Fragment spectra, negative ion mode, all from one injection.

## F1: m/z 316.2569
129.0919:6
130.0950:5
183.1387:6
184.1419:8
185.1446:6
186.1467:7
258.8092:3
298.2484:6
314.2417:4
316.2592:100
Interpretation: Tentative composition C18H35O4-. What was isolated is the M+1 isotope of that ion. tR 79 s. Energy setting: 30.

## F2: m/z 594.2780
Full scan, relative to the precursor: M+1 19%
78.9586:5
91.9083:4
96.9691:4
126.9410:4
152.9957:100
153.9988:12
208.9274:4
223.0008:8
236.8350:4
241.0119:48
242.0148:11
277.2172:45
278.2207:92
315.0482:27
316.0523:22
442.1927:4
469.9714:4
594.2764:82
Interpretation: Composition C27H46O12P-; not identified further. Class: Glycerophospholipids. What was isolated is the M+1 isotope of that ion. (p = 0.98). tR 85 s. Energy setting: 30.

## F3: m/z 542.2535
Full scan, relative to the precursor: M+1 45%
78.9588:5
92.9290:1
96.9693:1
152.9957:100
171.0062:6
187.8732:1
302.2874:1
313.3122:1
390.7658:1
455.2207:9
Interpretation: Tentatively the lipid LPS 20:5 (C26H42NO9P, [M-H]-). (p = 0.51). tR 85 s. Energy setting: 30.
Assigned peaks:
78.9588 = O3P-
152.9957 = C3H6O5P-
171.0062 = C3H8O6P-
455.2207 = C23H36O7P- loss of C3H5NO2

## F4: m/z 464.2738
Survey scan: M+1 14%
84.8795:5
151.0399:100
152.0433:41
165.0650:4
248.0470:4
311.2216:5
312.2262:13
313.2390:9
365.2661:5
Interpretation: C26H39O7-; most likely C26H40O7 as [M-H]-. No structure assigned. What was isolated is the M+1 isotope of that ion. (p = 0.80). tR 83 s. Energy setting: 30.

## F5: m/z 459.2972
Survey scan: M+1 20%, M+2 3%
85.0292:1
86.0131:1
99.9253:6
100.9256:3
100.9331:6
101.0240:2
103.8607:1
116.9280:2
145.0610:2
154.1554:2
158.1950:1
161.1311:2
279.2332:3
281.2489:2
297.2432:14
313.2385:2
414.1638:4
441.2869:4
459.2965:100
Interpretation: C24H43O8-; most likely C24H44O8 as [M-H]-. No structure assigned. tR 85 s. Energy setting: 30.

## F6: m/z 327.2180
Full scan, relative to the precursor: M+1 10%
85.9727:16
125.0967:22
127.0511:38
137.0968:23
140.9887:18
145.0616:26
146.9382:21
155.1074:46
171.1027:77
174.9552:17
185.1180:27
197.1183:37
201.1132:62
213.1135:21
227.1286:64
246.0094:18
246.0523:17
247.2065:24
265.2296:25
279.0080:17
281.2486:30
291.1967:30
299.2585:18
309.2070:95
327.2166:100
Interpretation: C18H31O5-; most likely C18H32O5 as [M-H]-. No structure assigned. This scan alone may not settle the call. (p = 0.70). tR 82 s. Energy setting: 30.
Assigned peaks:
125.0967 = C8H13O-
137.0968 = C9H13O- loss of C9H18O4
155.1074 = C9H15O2- loss of C9H16O3
171.1027 = C9H15O3- loss of C9H16O2
185.1180 = C10H17O3- loss of C8H14O2
197.1183 = C11H17O3- loss of C7H14O2
201.1132 = C10H17O4- loss of C8H14O
213.1135 = C11H17O4- loss of C7H14O
227.1286 = C12H19O4- loss of C6H12O
247.2065 = C17H27O- loss of CH4O4
291.1967 = C18H27O3- loss of 2 H2O
309.2070 = C18H29O4- loss of H2O
327.2166 = C18H31O5- precursor

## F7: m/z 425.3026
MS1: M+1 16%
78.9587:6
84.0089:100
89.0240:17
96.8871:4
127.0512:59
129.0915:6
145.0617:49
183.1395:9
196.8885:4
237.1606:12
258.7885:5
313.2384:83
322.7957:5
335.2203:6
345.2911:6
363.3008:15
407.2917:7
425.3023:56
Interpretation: Tentative composition C23H41N2O5-. This scan alone may not settle the call. (p = 0.77). tR 82 s. Energy setting: 30.
Assigned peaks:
84.0089 = C3H2NO2-
89.0240 = C3H5O3-
127.0512 = C5H7N2O2-
129.0915 = C7H13O2-
145.0617 = C5H9N2O3-
183.1395 = C11H19O2-
237.1606 = C13H21N2O2- loss of C10H20O3
313.2384 = C18H33O4- loss of C5H8N2O
345.2911 = C22H37N2O- loss of CH4O4
363.3008 = C22H39N2O2- loss of CH2O3
407.2917 = C23H39N2O4- loss of H2O
425.3023 = C23H41N2O5- precursor

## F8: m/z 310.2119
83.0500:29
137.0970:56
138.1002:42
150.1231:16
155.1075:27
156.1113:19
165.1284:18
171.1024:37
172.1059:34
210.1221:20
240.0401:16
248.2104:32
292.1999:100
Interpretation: Tentative composition C18H29O4-. What was isolated is the M+1 isotope of that ion. tR 80 s. Energy setting: 30.

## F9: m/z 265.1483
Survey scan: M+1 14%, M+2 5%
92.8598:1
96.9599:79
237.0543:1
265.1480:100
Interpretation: C12H25O4S-; most likely C12H26O4S as [M-H]-. No structure assigned. Class: Organic sulfuric acids and derivatives. (p = 0.78). tR 85 s. Energy setting: 30.
Assigned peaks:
96.9599 = HO4S- loss of C12H24
265.1480 = C12H25O4S- precursor
Ranked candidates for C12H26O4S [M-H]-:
30% Dodecyl sulfate, CCCCCCCCCCCCOS(=O)(=O)O
4% dodecan-5-yl hydrogen sulfate, CCCCCCCC(CCCC)OS(=O)(=O)O
3% dodecan-4-yl hydrogen sulfate, CCCCCCCCC(CCC)OS(=O)(=O)O
63% none of these

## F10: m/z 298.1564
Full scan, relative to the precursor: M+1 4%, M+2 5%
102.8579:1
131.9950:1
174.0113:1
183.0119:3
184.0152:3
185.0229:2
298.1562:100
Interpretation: Composition C16H25O3S-; not identified further. What was isolated is the M+1 isotope of that ion. tR 87 s. Energy setting: 30.

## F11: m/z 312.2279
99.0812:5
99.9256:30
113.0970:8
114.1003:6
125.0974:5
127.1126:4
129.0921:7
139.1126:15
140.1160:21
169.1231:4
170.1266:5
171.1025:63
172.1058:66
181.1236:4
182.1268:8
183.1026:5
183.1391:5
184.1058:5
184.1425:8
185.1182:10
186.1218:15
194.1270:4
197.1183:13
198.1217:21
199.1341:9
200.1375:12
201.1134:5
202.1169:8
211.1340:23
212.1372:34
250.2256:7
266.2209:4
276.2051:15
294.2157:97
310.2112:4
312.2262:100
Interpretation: Tentative composition C18H31O4-. What was isolated is the M+1 isotope of that ion. tR 87 s. Energy setting: 30.

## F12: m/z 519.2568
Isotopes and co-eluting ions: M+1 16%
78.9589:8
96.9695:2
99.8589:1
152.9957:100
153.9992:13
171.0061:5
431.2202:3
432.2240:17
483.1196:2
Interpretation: Probably LPS 18:3, C24H42NO9P, as [M-H]-. What was isolated is the M+1 isotope of that ion. (p = 0.89). tR 85 s. Energy setting: 30.

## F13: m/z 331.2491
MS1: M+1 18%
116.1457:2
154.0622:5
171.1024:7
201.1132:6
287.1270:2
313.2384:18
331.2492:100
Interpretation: Likely 9,10,11-trihydroxyoctadecanoic acid, CCCCCCCC(O)C(O)C(O)CCCCCCCC(=O)O or a close isomer (C18H36O5, [M-H]-). Class: Fatty Acyls. (p = 0.77). tR 80 s. Energy setting: 30.
Assigned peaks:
171.1024 = C9H15O3- loss of C9H20O2
201.1132 = C10H17O4- loss of C8H18O
313.2384 = C18H33O4- loss of H2O
331.2492 = C18H35O5- precursor
Ranked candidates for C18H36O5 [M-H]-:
18% Isophloionolic acid, O=C(O)CCCCCCCC(O)C(O)CCCCCCCCO
10% 9,10,11-trihydroxyoctadecanoic acid, CCCCCCCC(O)C(O)C(O)CCCCCCCC(=O)O
4% 9,10,12-trihydroxyoctadecanoic acid, CCCCCCC(O)CC(O)C(O)CCCCCCCC(=O)O
68% none of these

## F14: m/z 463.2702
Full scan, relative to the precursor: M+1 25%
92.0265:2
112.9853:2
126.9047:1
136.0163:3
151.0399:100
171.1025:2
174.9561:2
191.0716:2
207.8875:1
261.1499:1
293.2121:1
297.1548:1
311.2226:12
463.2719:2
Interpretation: C26H39O7-; most likely C26H40O7 as [M-H]-. No structure assigned. (p = 0.85). tR 83 s. Energy setting: 30.
Assigned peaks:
151.0399 = C8H7O3-
311.2226 = C18H31O4- loss of C8H8O3
463.2719 = C26H39O7- precursor

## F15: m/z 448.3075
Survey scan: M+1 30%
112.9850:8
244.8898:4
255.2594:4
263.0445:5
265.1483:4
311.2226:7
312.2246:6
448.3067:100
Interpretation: Tentative composition C26H42NO5-. This scan alone may not settle the call. tR 82 s. Energy setting: 30.

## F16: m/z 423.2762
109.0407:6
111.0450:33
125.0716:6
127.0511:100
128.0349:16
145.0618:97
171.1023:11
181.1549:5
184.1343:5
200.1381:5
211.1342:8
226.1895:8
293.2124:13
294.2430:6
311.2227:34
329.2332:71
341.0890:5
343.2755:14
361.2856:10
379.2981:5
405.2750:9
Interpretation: No annotation. The spectrum may be mixed. tR 85 s. Energy setting: 30.

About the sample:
Species: Helicoverpa armigera
Instrument: Thermo Fusion Tribrid Orbitrap
Medium: artificial diet
Treatment: artificial diet (control)
Method: negative mode
Material: whole larvae
Time: late response (48 h)
Run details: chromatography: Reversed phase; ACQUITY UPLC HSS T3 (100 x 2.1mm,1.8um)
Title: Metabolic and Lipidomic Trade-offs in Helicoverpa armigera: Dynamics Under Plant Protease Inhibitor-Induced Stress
